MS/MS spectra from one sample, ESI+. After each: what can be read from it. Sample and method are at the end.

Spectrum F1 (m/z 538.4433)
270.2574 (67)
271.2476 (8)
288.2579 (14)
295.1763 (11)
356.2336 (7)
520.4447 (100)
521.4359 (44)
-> Ion formula probably C32H60NO5+. This scan alone may not settle the call. Retention 26.6 min.

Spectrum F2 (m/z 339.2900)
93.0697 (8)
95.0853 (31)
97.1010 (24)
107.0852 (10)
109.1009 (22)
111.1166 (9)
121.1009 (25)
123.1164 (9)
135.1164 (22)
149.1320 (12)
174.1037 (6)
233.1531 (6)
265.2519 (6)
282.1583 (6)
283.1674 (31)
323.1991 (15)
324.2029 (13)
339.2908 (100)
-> Low-mass fragments fit 149.1320 C11H17+, 135.1164 C10H15+, 123.1164 C9H15+, 121.1009 C9H13+, 111.1166 C8H15+, 109.1009 C8H13+, 107.0852 C8H11+, 97.1010 C7H13+, 95.0853 C7H11+, 93.0697 C7H9+. No confident formula. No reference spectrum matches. Retention 26.6 min.

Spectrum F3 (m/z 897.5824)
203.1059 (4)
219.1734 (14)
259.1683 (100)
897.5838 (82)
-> Ion formula probably C49H86O12P+. This ion alone may not settle the call. Retention 27.0 min.
Peaks:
897.5838: C49H86O12P+ (precursor)
259.1683: C17H23O2+
219.1734: C15H23O+

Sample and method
Organism or sample type: Homo sapiens
MS platform: LTQ Orbitrap Velos
Study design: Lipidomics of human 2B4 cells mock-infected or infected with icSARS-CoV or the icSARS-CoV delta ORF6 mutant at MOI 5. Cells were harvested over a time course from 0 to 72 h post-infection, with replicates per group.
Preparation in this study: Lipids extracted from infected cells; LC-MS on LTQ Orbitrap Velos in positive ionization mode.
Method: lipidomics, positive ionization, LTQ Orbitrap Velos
Material: cells
Dose: MOI 5
Treatment: mock infection
Time: 24 h post-infection
Strain: 2B4
Title: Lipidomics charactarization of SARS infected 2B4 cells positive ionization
